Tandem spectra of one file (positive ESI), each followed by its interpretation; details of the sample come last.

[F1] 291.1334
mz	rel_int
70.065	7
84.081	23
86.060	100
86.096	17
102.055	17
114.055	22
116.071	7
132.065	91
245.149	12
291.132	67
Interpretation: Ranked ion formulas (unconfirmed): C15H19N2O4+, score 0.68. The first would be C15H18N2O4 as [M+H]+. Under C15H19N2O4+: peaks explained: 132.065 C5H10NO3+, 116.071 C5H10NO2+, 114.055 C5H8NO2+, 102.055 C4H8NO2+, 86.096 C5H12N+, 86.060 C4H8NO+, 84.081 C5H10N+, 70.065 C4H8N+. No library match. Retention 40 s.

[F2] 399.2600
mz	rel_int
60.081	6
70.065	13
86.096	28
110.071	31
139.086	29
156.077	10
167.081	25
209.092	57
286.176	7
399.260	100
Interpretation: Ranked ion formulas (unconfirmed): C19H35N4O5+, score 0.72. The first would be C19H34N4O5 as [M+H]+. Under C19H35N4O5+: assigned ions: 286.176 C13H24N3O4+, 209.092 C10H13N2O3+, 167.081 C8H11N2O2+, 156.077 C6H10N3O2+, 139.086 C7H11N2O+, 110.071 C5H8N3+, 86.096 C5H12N+, 70.065 C4H8N+, 60.081 C3H10N+. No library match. Retention 63 s.

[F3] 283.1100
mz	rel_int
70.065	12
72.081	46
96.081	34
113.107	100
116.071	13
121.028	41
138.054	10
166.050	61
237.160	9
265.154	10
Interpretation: Small ions: 116.071 C5H10NO2+, 113.107 C6H13N2+, 96.081 C6H10N+, 72.081 C4H10N+, 70.065 C4H8N+. Ranked ion formulas (unconfirmed): C13H19N2O3S+, score 0.08. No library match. Retention 66 s.

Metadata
Sample origin: Homo sapiens
Instrument: Q Exactive
Preparation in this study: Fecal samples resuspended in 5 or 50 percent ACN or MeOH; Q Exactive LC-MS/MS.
Material: feces
Extract: 5% acetonitrile
Project: Fecal characterization test dataset
Keywords: feces
